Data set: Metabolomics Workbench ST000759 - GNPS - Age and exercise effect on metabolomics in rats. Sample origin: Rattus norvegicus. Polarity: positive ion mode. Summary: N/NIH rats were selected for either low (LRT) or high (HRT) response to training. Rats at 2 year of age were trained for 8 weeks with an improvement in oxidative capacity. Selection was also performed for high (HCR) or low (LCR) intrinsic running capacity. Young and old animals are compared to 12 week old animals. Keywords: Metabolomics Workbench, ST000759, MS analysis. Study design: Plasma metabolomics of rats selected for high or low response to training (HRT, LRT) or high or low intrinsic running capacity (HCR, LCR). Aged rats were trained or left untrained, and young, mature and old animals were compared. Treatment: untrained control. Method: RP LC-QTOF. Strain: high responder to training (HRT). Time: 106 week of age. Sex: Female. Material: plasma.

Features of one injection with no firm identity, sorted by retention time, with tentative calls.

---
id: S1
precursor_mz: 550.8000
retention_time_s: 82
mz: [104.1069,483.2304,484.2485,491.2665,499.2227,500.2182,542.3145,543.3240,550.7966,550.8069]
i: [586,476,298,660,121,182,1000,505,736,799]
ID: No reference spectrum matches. Formula: undetermined. By mass alone: 104.1069 C5H14NO+.

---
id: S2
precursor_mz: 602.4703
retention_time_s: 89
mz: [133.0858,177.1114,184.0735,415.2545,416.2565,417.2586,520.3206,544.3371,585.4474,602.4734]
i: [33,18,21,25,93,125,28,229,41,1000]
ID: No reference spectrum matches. Formula: undetermined. Precursor loses NH3 to 585.4474.

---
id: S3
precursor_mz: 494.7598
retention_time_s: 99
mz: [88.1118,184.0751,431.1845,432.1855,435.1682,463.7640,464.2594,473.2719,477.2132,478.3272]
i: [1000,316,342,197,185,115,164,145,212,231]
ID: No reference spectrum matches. Formula: undetermined. By mass alone: 88.1118 C5H14N+.

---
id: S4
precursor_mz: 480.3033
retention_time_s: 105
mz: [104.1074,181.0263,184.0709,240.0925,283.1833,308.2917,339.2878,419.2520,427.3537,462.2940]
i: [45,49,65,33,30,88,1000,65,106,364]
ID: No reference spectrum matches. Candidate ion formulas, none certain: C21H48NNaO7P+ (80% of fragment height). Precursor loses H2O to 462.2940, C2H8NO4P to 339.2878.

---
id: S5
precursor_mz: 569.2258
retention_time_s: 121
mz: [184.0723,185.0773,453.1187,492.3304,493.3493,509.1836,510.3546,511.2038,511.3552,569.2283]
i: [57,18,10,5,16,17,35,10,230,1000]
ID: Tentative composition C33H38KO6+. Another ion of the same compound would help confirm this.

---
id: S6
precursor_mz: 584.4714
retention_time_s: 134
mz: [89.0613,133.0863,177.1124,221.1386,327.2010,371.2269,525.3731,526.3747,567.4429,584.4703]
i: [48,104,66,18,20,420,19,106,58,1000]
ion: [null,"C6H13O3+","C8H17O4+","C10H21O5+","C14H31O8+","C16H35O9+",null,null,null,"C30H66NO9+ (precursor)"]
ID: Tentatively CCCCCCCCCCCCCCOCCOCCOCCOCCOCCOCCOCCOCCO or a related isomer (C30H62O9, [M+NH4]+). Class: Organooxygen compounds.
Ranked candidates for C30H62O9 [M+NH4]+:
- CCCCCCCCCCCCCCOCCOCCOCCOCCOCCOCCOCCOCCO 0.39
- CCCCCCCCCCCCC(C)OCCOCCOCCOCCOCCOCCOCCOCCO (in silico) 0.05
- other 0.56

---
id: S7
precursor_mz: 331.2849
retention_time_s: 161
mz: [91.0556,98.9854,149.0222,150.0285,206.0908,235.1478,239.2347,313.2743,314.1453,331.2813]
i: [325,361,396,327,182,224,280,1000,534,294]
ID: A weak lead: MG 16:0, C19H38O4, [M+H]+.

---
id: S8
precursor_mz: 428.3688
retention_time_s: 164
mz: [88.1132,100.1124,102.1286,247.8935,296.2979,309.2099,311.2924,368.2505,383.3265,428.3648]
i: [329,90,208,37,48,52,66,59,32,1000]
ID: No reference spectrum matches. Formula: undetermined. By mass alone: 102.1286 C6H16N+, 100.1124 C6H14N+.

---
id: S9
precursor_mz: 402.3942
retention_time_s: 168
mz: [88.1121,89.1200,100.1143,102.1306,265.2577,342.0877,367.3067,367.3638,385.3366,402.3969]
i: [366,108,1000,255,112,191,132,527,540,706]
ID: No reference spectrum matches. Formula: undetermined. By mass alone: 88.1121 C5H14N+.

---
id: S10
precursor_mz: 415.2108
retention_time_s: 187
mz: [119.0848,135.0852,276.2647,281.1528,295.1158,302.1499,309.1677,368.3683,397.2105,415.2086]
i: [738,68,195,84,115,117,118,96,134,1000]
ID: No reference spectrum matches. Formula: undetermined. By mass alone: 119.0848 C9H11+.

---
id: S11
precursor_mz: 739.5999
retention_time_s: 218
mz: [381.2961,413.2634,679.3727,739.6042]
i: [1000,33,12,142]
ion: ["C21H42NaO4+",null,null,"C42H84NaO8+ (precursor)"]
ID: A weak lead: MG 18:0, C21H42O4, [2M+Na]+. Another ion of the same compound would help confirm this.

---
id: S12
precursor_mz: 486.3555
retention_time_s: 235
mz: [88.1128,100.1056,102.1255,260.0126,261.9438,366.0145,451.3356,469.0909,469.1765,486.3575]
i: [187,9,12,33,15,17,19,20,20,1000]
ion: ["C5H14N+",null,null,null,null,null,null,null,null,"C28H49NNaO4+ (precursor)"]
ID: Tentative composition C28H49NNaO4+. Another ion of the same compound would help confirm this.

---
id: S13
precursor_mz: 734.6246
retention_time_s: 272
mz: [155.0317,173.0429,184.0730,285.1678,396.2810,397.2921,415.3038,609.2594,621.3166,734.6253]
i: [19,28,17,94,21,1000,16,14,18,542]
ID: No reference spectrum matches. Candidate ion formulas, none certain: C43H85NNaO6+ (82% of fragment height).

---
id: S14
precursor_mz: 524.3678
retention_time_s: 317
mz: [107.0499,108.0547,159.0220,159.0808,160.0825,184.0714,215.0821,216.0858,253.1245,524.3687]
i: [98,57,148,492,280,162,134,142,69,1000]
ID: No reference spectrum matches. Formula: undetermined. By mass alone: 107.0499 C7H7O+.

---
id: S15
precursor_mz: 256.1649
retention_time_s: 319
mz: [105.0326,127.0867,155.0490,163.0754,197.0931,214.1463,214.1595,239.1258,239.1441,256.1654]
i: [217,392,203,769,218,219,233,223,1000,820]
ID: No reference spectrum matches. Formula: undetermined. Precursor loses C3H9N to 197.0931. By mass alone: 127.0867 C6H11N2O+.

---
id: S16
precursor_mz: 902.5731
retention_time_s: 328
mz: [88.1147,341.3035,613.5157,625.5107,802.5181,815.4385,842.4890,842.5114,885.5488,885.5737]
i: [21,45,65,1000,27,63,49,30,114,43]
ion: [null,"C21H41O3+",null,null,null,null,null,null,"C47H82O13P+",null]
ID: C47H85NO13P+; most likely C47H81O13P as [M+NH4]+. No structure assigned. A better scan would help confirm this.

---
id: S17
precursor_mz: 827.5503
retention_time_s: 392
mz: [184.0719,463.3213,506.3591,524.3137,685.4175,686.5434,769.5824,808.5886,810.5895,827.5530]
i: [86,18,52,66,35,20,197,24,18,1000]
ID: Tentative composition C44H80N2O10P+.

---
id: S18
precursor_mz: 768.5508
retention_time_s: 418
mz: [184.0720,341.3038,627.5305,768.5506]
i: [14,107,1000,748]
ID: Ion formula C43H79NO8P+; adduct and structure open.

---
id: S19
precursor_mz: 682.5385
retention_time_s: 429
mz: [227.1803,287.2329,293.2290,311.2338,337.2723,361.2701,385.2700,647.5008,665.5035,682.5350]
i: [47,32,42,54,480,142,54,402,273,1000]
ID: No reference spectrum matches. Formula: undetermined.

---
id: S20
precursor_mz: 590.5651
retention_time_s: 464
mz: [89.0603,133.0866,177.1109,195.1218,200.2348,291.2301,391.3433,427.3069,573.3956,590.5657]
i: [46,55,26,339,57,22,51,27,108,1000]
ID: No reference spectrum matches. Formula: undetermined. By mass alone: 133.0866 C6H13O3+, 89.0603 C4H9O2+.

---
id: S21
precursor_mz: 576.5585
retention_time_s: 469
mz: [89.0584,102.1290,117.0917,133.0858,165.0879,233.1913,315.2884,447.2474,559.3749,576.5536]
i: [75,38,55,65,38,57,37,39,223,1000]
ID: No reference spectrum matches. Formula: undetermined. By mass alone: 117.0917 C6H13O2+.

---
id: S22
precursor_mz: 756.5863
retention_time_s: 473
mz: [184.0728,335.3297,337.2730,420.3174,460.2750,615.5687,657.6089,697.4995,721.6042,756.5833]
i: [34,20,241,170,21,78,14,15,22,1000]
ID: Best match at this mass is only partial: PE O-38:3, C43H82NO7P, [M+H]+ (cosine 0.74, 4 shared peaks). Candidate ion formulas, none certain: C43H83NO7P+ (72% of fragment height). Top candidate: [M+H]+ of C43H82NO7P. Under C43H83NO7P+: fragments: 615.5687 C41H75O3+, 337.2730 C21H37O3+, 335.3297 C23H43O+, 184.0728 C5H15NO4P+. Precursor loses C2H8NO4P to 615.5687.

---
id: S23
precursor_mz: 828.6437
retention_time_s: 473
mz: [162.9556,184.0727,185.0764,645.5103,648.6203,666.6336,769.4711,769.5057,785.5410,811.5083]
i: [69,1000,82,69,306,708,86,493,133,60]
ion: [null,"C5H15NO4P+",null,null,null,null,null,null,null,null]
ID: Tentative composition C47H91NO8P+.

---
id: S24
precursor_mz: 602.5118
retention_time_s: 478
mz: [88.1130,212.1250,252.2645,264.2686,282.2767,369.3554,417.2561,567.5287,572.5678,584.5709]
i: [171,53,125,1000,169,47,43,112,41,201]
ion: ["C5H14N+",null,null,"C18H34N+",null,null,null,null,null,null]
ID: Probably Cer 38:5;O3, C38H67NO4, as [M+H]+.

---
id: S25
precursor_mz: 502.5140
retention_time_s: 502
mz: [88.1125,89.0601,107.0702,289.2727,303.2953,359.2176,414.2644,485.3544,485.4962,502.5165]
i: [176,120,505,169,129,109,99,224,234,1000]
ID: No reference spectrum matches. Formula: undetermined. By mass alone: 107.0702 C4H11O3+, 89.0601 C4H9O2+, 88.1125 C5H14N+.

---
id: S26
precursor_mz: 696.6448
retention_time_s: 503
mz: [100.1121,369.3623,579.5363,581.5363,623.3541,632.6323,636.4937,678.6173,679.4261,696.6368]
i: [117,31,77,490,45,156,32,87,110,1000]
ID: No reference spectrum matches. Candidate ion formulas, none certain: C43H86NO5+ (49% of fragment height). Precursor loses CH2O2 + H2O to 632.6323. By mass alone: 100.1121 C6H14N+.

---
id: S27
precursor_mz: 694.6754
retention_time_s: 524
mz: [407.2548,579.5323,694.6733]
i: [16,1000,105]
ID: Reads as inorganic or metal-containing ion. A better scan would help confirm this.

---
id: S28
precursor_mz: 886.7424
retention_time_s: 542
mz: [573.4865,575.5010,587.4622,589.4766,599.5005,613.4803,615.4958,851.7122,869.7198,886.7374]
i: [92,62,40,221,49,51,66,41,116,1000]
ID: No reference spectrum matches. Formula: undetermined. Precursor loses NH3 to 869.7198, H2O + NH3 to 851.7122.

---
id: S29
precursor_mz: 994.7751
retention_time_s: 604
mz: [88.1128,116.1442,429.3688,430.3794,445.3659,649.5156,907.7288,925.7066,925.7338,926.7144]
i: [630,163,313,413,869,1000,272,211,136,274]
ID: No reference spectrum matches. Formula: undetermined. Precursor loses C5H8 to 926.7144. By mass alone: 116.1442 C7H18N+, 88.1128 C5H14N+.

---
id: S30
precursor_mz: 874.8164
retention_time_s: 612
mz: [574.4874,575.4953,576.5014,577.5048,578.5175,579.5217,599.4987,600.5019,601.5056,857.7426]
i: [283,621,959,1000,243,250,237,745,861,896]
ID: Tentative composition C56H108NO5+.

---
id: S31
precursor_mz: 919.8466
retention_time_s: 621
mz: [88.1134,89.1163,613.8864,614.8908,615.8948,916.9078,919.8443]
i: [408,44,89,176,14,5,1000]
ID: Tentative composition C58H112NO6+. What was isolated is the M+1 isotope of that ion.

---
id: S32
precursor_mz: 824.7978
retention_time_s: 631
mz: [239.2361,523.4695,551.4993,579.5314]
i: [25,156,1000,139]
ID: Tentative composition C52H106NO5+. Some main peaks are unassigned, so the spectrum may be mixed.

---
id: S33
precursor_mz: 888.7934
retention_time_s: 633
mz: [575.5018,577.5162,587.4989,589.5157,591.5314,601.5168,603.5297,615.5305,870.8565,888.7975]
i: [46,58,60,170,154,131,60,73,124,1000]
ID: Ion formula C56H106NO6+; adduct and structure open. A better scan would help confirm this.

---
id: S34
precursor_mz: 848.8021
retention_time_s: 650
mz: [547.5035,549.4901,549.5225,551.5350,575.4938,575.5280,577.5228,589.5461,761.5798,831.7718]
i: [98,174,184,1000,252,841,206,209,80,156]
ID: Tentative composition C54H106NO5+.
